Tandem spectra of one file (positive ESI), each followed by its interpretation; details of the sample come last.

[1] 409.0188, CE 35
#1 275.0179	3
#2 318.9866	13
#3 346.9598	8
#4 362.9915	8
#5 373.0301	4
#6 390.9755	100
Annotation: Reads as inorganic or metal-containing ion. (p = 0.80). RT 7.7 min.

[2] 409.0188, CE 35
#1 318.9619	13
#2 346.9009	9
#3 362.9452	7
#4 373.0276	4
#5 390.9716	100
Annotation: Reads as inorganic or metal-containing ion. A better scan would help confirm this. (p = 0.78). RT 10.3 min.

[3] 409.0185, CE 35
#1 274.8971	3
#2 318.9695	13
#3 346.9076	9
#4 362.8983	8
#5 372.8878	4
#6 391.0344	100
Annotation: Reads as inorganic or metal-containing ion. A better scan would help confirm this. (p = 0.78). RT 8.0 min.

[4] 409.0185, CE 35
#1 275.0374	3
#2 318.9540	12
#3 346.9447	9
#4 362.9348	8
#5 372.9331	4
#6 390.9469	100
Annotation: Reads as inorganic or metal-containing ion. A better scan would help confirm this. (p = 0.78). RT 7.8 min.

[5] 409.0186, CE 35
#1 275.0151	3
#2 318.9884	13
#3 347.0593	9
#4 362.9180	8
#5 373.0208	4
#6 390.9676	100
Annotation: Reads as inorganic or metal-containing ion. A better scan would help confirm this. (p = 0.78). RT 7.8 min.

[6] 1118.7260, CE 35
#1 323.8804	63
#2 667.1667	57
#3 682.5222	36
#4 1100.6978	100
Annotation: [M+NH4]+ of C60H92N8O11; a weak lead is Aureobasidin A, CCC(C)C1NC(=O)C2CCCN2C(=O)C(Cc2ccccc2)N(C)C(=O)C(Cc2ccccc2)NC(=O)C(C(C)C)N(C)C(=O)C(C(C)CC)OC(=O)C(C(C)(C)O)N(C)C(=O)C(CC(C)C)NC(=O)C(C(C)C)N(C)C1=O or something close to it. This ion alone may not settle the call. (p = 0.52). RT 8.9 min.

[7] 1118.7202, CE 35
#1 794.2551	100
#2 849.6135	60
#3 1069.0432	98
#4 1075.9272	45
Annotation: Best ion formula, uncertain: C60H96N9O11+. This ion alone may not settle the call. Much of the strong signal is not assigned to this ion. RT 9.3 min.

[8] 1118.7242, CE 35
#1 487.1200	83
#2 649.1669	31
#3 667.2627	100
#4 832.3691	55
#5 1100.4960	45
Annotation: Best ion formula, uncertain: C60H96N9O11+. This ion alone may not settle the call. (p = 0.70). RT 8.6 min.
Assigned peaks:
  667.2627 = C33H39N4O11+

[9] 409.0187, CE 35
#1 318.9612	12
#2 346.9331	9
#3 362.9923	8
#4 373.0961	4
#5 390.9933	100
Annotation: Reads as inorganic or metal-containing ion. A better scan would help confirm this. (p = 0.78). RT 10.2 min.

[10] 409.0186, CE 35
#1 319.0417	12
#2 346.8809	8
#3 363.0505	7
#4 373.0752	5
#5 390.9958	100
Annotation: Reads as inorganic or metal-containing ion. A better scan would help confirm this. (p = 0.78). RT 10.3 min.

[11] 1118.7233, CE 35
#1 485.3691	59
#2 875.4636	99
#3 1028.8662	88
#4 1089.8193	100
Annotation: Best ion formula, uncertain: C60H96N9O11+. This ion alone may not settle the call. Much of the strong signal is not assigned to this ion. RT 9.4 min.

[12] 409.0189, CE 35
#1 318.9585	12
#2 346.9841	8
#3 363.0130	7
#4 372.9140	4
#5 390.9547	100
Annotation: Reads as inorganic or metal-containing ion. A better scan would help confirm this. (p = 0.78). RT 7.7 min.

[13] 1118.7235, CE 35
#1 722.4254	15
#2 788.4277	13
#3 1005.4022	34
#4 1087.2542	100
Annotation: Best ion formula, uncertain: C60H96N9O11+. This ion alone may not settle the call. Much of the strong signal is not assigned to this ion. RT 8.2 min.

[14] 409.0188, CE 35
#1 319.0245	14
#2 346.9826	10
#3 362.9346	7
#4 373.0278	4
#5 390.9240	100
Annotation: Reads as inorganic or metal-containing ion. A better scan would help confirm this. (p = 0.78). RT 10.2 min.

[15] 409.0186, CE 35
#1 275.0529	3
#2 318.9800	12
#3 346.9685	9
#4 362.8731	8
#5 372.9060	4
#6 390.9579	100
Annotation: Reads as inorganic or metal-containing ion. (p = 0.65). RT 10.2 min.

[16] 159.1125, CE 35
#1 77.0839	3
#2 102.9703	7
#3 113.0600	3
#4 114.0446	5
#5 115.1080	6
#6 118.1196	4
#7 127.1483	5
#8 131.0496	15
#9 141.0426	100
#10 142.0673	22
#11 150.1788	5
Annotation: The ion is C7H15N2O2+. A better scan would help confirm this. Much of the strong signal is not assigned to this ion. RT 7.3 min.

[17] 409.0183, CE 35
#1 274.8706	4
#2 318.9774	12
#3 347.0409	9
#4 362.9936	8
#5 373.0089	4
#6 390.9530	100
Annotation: Reads as inorganic or metal-containing ion. A better scan would help confirm this. (p = 0.78). RT 7.9 min.

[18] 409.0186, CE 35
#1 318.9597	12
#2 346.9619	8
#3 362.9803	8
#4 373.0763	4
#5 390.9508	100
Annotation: Reads as inorganic or metal-containing ion. A better scan would help confirm this. (p = 0.78). RT 7.9 min.

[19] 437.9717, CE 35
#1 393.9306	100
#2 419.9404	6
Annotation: Reads as inorganic or metal-containing ion. (p = 0.80). RT 10.3 min.

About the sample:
Source given for the study: Brassica oleracea var. capitata
MS platform: LTQ-FT (Thermo Fisher Scientific)
Sample: organism: Brassica oleracea var. capitata; tissue: leaf; cultivar: K7-705
Dataset: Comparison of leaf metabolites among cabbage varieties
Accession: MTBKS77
